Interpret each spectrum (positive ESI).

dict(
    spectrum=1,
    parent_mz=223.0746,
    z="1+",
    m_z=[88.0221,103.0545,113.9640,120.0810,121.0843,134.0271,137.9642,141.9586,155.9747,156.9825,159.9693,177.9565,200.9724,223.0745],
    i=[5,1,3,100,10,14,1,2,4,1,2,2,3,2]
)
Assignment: Ion formula C7H15N2O4S+; adduct and structure open. A better scan would help confirm this. Much of the strong signal is not assigned to this ion. RT 38 s.

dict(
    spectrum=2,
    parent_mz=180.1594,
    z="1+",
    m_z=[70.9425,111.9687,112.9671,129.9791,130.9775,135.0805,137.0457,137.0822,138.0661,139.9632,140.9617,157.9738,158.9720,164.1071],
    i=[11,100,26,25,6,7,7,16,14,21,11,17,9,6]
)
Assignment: Likely inorganic or metal-containing ion. A better scan would help confirm this. RT 40 s.

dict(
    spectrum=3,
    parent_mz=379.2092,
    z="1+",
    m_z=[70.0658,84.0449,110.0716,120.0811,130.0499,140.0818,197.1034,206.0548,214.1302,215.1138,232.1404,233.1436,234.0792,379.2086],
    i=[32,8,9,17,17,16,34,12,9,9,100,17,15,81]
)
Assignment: Likely Gly-Arg-Phe, NCC(=O)NC(CCCN=C(N)N)C(=O)NC(Cc1ccccc1)C(=O)O or a close isomer (C17H26N6O4, [M+H]+). Class: Polypeptides. RT 32 s.
Possible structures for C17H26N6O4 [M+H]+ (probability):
- 0.71 Gly-Arg-Phe, NCC(=O)NC(CCCN=C(N)N)C(=O)NC(Cc1ccccc1)C(=O)O
- 0.04 Arg-Gly-Phe, NC(N)=NCCCC(N)C(=O)NCC(=O)NC(Cc1ccccc1)C(=O)O
- 0.25 none of these

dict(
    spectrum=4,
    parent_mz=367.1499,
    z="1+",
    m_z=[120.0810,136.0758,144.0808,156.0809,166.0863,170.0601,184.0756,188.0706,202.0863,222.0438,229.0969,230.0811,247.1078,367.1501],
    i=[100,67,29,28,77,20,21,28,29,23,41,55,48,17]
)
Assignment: Fragment formulas: 247.1078 C13H15N2O3+, 230.0811 C13H12NO3+, 229.0969 C13H13N2O2+, 166.0863 C9H12NO2+, 136.0758 C8H10NO+, 120.0810 C8H10N+. Ion C17H23N2O7+, likely [M+H]+ of C17H22N2O7; structure open. RT 31 s.
Possible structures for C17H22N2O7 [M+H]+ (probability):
- 0.28 Tryptophan 2-C-mannoside, NC(Cc1c(C2OC(CO)C(O)C(O)C2O)[nH]c2ccccc12)C(=O)O
- 0.07 1-beta-D-Glucopyranosyl-L-tryptophan, NC(Cc1cn(C2OC(CO)C(O)C(O)C2O)c2ccccc12)C(=O)O
- 0.65 none of these

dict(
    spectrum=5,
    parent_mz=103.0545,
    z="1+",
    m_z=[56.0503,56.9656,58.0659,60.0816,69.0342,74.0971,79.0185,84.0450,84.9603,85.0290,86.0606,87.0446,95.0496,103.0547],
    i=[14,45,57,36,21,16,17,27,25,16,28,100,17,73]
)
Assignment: Best ion formula, uncertain: C8H7+. Possibly formed in the source. Much of the strong signal is not assigned to this ion. RT 33 s.

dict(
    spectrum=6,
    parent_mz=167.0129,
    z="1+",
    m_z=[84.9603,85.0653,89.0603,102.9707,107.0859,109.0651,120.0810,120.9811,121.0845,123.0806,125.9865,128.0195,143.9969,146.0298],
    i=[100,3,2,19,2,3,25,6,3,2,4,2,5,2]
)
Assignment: Reads as calcium adduct ion (CaC5H7N2O2+). RT 41 s.

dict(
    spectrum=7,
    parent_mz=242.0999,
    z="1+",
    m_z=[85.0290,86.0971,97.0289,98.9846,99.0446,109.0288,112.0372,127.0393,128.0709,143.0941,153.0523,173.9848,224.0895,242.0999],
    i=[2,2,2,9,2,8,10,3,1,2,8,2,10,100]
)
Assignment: Likely pantothenic acid, CC(C)(CO)C(O)C(=O)NCCC(=O)O (C9H17NO5, [M+Na]+). RT 37 s.
Possible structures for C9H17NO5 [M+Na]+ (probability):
- 0.79 pantothenic acid, CC(C)(CO)C(O)C(=O)NCCC(=O)O
- 0.21 none of these

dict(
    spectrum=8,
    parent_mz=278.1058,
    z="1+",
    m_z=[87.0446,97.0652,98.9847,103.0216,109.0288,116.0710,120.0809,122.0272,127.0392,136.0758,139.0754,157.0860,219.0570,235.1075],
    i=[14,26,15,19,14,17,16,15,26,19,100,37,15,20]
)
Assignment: Best ion formula, uncertain: C11H20NO5S+. RT 39 s.

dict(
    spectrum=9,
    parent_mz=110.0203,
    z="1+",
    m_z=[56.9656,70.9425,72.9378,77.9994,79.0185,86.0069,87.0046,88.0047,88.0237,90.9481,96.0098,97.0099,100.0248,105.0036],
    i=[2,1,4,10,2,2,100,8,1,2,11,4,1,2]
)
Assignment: Reads as magnesium adduct ion (MgC2H4N3O+). A better scan would help confirm this. RT 32 s.

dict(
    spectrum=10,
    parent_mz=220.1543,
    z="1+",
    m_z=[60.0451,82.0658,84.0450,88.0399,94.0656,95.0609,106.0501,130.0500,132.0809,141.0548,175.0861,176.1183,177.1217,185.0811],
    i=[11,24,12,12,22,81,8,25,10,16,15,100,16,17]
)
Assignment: Best ion formula, uncertain: C10H22NO4+. A better scan would help confirm this. Much of the strong signal is not assigned to this ion. RT 33 s.

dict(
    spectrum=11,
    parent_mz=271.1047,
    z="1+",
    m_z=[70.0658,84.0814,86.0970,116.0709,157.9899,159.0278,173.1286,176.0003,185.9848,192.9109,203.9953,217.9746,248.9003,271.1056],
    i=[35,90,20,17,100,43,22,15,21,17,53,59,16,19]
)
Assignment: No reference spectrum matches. No formula scored well. Precursor loses H3PO4 to 173.1286. Small ions: 173.1286 C8H17N2O2+, 116.0709 C5H10NO2+, 86.0970 C5H12N+, 84.0814 C5H10N+, 70.0658 C4H8N+. Commonly read as 86.0970 (leucine or isoleucine immonium), 84.0814 (lysine or pipecolate immonium), 70.0658 (proline immonium), though other structures fit. RT 34 s.

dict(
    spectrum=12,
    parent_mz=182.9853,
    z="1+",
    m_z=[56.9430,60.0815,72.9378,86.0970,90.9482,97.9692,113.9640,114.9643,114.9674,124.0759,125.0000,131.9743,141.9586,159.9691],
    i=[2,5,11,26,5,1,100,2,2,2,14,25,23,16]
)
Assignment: Likely inorganic or metal-containing ion. RT 35 s.

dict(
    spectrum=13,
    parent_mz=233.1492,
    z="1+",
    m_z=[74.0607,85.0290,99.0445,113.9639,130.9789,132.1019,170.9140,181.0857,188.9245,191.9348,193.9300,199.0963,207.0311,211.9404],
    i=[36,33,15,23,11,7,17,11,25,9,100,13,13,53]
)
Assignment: Ion formula C10H21N2O4+; adduct and structure open. A better scan would help confirm this. Much of the strong signal is not assigned to this ion. RT 40 s.

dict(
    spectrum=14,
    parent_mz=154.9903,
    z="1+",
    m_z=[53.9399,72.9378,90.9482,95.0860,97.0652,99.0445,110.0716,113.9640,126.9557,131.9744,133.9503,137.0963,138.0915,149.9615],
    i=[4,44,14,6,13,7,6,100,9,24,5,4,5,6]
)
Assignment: Likely inorganic or metal-containing ion. RT 36 s.

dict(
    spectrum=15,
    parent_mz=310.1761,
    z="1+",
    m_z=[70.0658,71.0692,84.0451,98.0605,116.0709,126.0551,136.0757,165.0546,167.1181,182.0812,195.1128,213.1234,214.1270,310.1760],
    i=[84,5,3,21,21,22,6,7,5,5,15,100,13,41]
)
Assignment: Likely Pro-Pro-Pro, O=C(O)C1CCCN1C(=O)C1CCCN1C(=O)C1CCCN1 or a close isomer (C15H23N3O4, [M+H]+). Class: Polypeptides. RT 35 s.
Possible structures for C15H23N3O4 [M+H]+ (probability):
- 0.78 Pro-Pro-Pro, O=C(O)C1CCCN1C(=O)C1CCCN1C(=O)C1CCCN1
- 0.22 none of these

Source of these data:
Organism: Homo sapiens
MS platform: Q Exactive
Study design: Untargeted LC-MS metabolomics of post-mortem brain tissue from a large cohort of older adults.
Material: brain tissue
Dataset: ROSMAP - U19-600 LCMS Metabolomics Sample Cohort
